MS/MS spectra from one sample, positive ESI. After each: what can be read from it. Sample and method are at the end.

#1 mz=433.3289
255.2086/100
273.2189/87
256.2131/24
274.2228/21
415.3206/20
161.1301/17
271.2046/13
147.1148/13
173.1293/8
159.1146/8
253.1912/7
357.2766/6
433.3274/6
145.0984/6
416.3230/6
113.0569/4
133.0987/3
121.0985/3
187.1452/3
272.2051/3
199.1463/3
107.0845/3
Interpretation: [M+H]+ of C27H44O4; a weak lead is Barbourgenin, CC1C2C(CC3C4CCC5CC(O)CCC5(C)C4CCC32C)OC12CCC(CO)CO2 or something close to it. RT = 6.9 min.
Peaks: m/z 433.3274 C27H45O4+ precursor; m/z 357.2766 C24H37O2+ (loss of C3H8O2); m/z 273.2189 C19H29O+; m/z 271.2046 C19H27O+; m/z 255.2086 C19H27+; m/z 173.1293 C13H17+; m/z 161.1301 C12H17+; m/z 159.1146 C12H15+; m/z 147.1148 C11H15+; m/z 145.0984 C11H13+

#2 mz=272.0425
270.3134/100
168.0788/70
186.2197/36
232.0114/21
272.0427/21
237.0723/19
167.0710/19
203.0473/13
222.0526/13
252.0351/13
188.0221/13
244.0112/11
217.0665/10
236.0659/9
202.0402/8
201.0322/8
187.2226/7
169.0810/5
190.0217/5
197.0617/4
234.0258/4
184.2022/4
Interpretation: Neutral losses: HF to 252.0351, C2H4 to 244.0112. No formula scored well. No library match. RT = 6.0 min

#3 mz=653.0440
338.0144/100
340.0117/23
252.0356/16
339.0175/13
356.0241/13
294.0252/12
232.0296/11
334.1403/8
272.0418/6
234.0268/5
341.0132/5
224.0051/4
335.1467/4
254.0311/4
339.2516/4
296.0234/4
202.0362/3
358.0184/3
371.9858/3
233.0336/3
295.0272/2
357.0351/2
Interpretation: Tentatively Efavirenz, O=C1Nc2ccc(Cl)cc2C(C#CC2CC2)(C(F)(F)F)O1 (C14H9ClF3NO2, [2M+Na]+). Class: Benzoxazines. Another ion of the same compound would help confirm this. RT = 6.0 min

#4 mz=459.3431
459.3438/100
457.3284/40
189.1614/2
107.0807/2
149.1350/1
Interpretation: Best ion formula, uncertain: C29H47O4+. This scan alone may not settle the call. RT = 6.1 min

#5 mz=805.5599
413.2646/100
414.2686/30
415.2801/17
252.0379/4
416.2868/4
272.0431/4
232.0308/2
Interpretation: Likely formula C48H78O8 ([M+Na]+, ion C48H78NaO8+). Another ion of the same compound would help confirm this. RT = 5.9 min

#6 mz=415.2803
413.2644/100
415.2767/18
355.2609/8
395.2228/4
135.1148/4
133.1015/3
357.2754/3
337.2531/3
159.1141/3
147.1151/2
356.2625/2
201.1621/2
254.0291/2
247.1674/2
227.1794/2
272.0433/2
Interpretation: The ion is C24H40NaO4+. RT = 5.9 min

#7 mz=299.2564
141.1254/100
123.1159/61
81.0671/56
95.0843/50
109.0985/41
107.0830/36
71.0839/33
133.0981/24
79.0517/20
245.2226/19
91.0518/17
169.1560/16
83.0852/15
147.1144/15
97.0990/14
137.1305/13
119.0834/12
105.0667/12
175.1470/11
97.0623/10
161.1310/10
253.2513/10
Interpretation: Tentatively 10-Oxooctadecanoic acid, CCCCCCCCC(=O)CCCCCCCCC(=O)O (C18H34O3, [M+H]+). Class: Fatty Acyls. RT = 7.2 min.
Peaks: m/z 253.2513 C17H33O+ (loss of CH2O2); m/z 245.2226 C18H29+ (loss of 3 H2O); m/z 169.1560 C11H21O+; m/z 161.1310 C12H17+; m/z 147.1144 C11H15+; m/z 141.1254 C9H17O+; m/z 137.1305 C10H17+; m/z 133.0981 C10H13+; m/z 123.1159 C9H15+; m/z 119.0834 C9H11+; m/z 109.0985 C8H13+; m/z 107.0830 C8H11+; m/z 97.0990 C7H13+; m/z 97.0623 C6H9O+; m/z 95.0843 C7H11+; m/z 91.0518 C7H7+; m/z 83.0852 C6H11+; m/z 71.0839 C5H11+
Structure candidates for C18H34O3 [M+H]+, most likely first: 10-Oxooctadecanoic acid, CCCCCCCCC(=O)CCCCCCCCC(=O)O (0.65); something else (0.35)

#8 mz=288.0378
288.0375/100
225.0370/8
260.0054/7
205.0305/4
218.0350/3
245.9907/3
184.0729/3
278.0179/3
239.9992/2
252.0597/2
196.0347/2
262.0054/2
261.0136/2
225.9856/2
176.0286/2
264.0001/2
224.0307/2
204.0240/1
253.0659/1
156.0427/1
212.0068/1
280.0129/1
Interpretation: Neutral losses: C2H4 to 260.0054, HCl to 252.0597, C3H6 to 245.9907. Candidate ion formulas, none certain: C13H10ClF3NO+, score 0.08. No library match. RT = 6.0 min

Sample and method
Organism or sample type: Homo sapiens
MS platform: maXis
Study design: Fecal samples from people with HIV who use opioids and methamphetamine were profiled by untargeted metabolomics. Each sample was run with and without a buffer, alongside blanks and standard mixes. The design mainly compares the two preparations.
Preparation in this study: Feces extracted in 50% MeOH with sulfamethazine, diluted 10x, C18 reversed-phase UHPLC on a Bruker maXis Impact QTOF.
Method: C18 RP-UHPLC, Bruker maXis Impact
Material: feces
Extract: 50% methanol
Clinical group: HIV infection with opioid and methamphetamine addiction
Treatment: no buffer
Study: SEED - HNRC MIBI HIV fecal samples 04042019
